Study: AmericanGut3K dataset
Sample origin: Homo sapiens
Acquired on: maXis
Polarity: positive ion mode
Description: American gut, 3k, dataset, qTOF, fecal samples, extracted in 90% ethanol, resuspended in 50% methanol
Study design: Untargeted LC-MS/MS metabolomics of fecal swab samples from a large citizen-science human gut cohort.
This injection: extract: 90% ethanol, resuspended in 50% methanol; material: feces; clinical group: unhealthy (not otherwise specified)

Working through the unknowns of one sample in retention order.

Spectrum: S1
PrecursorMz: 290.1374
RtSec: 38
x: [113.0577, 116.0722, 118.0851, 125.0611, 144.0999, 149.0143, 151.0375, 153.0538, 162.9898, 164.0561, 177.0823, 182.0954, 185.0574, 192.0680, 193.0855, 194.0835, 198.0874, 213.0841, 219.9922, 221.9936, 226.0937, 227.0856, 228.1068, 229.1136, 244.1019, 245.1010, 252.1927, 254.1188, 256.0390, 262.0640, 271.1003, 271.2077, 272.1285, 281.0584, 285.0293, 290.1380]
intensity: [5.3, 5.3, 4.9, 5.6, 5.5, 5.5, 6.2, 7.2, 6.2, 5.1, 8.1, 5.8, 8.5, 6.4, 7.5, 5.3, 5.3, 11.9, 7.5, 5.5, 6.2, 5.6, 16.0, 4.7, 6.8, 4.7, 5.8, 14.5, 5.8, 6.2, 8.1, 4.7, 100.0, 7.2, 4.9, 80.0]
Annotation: Tentative composition C16H20NO4+.
Annotated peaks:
  m/z 118.0851 C5H12NO2+
  m/z 153.0538 C8H9O3+
  m/z 182.0954 C13H12N+
  m/z 193.0855 C11H13O3+ (loss of C5H7NO)
  m/z 272.1285 C16H18NO3+ (loss of H2O)
  m/z 290.1380 precursor

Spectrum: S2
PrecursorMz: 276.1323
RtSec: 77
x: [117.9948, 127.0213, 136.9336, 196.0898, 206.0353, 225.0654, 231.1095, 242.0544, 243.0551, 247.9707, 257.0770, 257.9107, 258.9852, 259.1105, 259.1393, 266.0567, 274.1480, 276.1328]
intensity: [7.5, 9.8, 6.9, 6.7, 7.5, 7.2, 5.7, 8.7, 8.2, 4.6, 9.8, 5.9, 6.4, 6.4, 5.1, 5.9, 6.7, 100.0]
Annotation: The ion is C12H19N3NaO3+. This ion alone may not settle the call.

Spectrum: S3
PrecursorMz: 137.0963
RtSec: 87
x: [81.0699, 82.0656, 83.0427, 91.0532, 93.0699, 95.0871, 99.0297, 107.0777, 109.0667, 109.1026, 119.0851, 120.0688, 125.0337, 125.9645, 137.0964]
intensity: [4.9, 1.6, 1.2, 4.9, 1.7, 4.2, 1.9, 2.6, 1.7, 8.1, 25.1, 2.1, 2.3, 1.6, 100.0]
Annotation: Likely formula C9H12O ([M+H]+, ion C9H13O+). This scan alone may not settle the call.
Candidates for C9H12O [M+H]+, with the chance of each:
  1-(6-methylcyclohexa-1,4-dien-1-yl)ethanone, CC(=O)C1=CCC=CC1C, p=0.17
  nona-3,5,7-trien-2-one, CC=CC=CC=CC(C)=O, p=0.07
  3-methyl-3,3a,4,6a-tetrahydro-1H-pentalen-2-one, CC1C(=O)CC2C=CCC21, p=0.05
  not listed, p=0.71
Annotated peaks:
  m/z 81.0699 C6H9+ (loss of C3H4O)
  m/z 91.0532 C7H7+ (loss of C2H6O)
  m/z 93.0699 C7H9+ (loss of C2H4O)
  m/z 119.0851 C9H11+ (loss of H2O)
  m/z 137.0964 precursor

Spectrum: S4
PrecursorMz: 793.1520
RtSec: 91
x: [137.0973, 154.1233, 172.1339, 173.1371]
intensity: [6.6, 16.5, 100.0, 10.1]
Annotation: Small ions: 172.1339 C9H18NO2+, 154.1233 C9H16NO+.

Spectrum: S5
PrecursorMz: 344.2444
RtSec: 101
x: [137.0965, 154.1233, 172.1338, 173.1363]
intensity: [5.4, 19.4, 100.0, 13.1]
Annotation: Tentative composition C18H34NO5+.
Annotated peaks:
  m/z 137.0965 C9H13O+
  m/z 154.1233 C9H16NO+
  m/z 172.1338 C9H18NO2+

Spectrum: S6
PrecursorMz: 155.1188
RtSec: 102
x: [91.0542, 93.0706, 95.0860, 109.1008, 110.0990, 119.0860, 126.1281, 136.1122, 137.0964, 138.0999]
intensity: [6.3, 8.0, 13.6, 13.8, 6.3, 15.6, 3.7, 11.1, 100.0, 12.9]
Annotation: Small ions: 109.1008 C8H13+, 95.0860 C7H11+, 93.0706 C7H9+.

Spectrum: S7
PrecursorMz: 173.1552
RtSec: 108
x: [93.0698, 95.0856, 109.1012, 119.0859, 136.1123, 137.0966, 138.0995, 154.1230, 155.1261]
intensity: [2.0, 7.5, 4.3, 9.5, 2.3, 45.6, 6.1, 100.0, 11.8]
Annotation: Unknown.

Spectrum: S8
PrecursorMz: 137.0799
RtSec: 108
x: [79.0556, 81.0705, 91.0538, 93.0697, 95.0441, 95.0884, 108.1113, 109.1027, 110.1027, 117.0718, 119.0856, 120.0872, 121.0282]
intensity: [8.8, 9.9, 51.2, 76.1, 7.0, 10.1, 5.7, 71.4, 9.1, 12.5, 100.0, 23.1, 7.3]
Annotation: Unknown.

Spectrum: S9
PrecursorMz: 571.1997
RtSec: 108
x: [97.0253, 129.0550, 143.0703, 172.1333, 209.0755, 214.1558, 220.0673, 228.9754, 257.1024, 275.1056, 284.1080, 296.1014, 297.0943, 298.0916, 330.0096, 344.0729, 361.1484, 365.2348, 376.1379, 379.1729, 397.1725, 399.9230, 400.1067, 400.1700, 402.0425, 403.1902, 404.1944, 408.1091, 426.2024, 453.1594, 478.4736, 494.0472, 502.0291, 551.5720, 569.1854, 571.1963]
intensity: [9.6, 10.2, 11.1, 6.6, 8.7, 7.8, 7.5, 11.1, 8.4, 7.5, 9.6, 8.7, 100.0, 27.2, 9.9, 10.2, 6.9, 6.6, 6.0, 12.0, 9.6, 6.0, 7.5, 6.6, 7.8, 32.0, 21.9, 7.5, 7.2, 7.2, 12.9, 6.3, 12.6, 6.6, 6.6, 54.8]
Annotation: Small ions: 172.1333 C9H18NO2+, 143.0703 C7H11O3+, 129.0550 C6H9O3+.

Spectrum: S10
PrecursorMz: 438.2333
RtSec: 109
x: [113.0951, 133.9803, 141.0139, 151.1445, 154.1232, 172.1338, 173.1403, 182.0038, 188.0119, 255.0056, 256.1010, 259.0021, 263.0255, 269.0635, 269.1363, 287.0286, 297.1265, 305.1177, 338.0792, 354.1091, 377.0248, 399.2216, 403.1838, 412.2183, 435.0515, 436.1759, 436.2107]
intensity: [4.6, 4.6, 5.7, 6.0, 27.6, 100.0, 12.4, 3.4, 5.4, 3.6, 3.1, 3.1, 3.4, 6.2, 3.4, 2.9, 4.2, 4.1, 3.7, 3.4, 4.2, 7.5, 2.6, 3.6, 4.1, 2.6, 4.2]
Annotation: Small ions: 172.1338 C9H18NO2+, 154.1232 C9H16NO+.

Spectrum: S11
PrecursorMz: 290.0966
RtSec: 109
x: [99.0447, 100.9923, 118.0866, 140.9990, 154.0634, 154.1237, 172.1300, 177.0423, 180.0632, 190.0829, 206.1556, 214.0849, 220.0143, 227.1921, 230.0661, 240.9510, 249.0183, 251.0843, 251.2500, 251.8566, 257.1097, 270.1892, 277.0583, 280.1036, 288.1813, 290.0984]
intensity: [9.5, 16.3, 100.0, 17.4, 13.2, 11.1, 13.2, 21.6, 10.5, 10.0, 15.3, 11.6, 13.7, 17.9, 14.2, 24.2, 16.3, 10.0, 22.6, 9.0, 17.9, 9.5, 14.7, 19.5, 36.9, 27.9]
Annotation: Small ions: 118.0866 C5H12NO2+, 99.0447 C5H7O2+.

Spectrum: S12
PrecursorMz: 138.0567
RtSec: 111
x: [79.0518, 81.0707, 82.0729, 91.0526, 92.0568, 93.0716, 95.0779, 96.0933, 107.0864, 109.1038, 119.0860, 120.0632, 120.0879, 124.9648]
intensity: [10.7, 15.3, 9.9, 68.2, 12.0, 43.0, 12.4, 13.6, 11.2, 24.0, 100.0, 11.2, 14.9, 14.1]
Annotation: Not annotated.

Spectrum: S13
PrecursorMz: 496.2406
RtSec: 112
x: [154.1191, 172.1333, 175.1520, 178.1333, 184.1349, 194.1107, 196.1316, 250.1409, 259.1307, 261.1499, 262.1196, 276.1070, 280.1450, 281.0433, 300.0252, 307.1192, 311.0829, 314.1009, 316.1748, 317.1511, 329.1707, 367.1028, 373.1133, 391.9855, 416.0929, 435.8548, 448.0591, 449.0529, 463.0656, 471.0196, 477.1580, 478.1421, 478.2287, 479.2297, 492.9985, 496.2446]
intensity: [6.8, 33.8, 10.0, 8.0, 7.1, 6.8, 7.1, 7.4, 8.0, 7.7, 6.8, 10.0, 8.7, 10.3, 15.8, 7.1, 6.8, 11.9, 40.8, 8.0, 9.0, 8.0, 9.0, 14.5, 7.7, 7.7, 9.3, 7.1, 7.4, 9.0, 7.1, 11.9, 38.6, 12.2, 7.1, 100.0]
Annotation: Mass differences fit H2O to 478.2287, C6H12O6 to 316.1748, C12H20O10 to 172.1333. Small ions: 172.1333 C9H18NO2+.

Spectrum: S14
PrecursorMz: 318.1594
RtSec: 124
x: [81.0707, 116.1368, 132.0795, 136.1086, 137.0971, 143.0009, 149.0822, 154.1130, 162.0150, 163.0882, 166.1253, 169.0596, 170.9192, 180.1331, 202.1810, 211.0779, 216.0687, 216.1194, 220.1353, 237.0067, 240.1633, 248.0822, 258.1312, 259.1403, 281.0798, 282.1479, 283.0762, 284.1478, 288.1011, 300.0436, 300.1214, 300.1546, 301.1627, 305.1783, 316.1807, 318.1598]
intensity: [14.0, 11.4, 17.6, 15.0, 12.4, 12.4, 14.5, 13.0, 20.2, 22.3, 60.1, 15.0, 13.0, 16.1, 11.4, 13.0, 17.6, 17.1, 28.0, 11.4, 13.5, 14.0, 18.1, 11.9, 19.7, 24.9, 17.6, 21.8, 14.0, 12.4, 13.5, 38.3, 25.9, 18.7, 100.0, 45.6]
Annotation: Small ions: 81.0707 C6H9+.

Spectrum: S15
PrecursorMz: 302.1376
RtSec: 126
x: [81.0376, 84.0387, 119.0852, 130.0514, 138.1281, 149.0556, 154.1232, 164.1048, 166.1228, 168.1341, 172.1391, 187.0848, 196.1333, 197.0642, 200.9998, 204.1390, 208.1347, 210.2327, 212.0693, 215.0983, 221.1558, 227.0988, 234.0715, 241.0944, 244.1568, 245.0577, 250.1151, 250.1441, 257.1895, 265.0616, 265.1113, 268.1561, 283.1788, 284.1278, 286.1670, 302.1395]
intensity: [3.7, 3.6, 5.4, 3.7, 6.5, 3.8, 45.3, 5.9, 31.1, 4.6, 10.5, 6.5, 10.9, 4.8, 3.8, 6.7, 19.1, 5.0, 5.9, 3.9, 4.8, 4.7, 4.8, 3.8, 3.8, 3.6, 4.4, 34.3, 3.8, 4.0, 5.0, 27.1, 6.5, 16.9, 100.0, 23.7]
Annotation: The ion is C17H20NO4+. This scan alone may not settle the call.
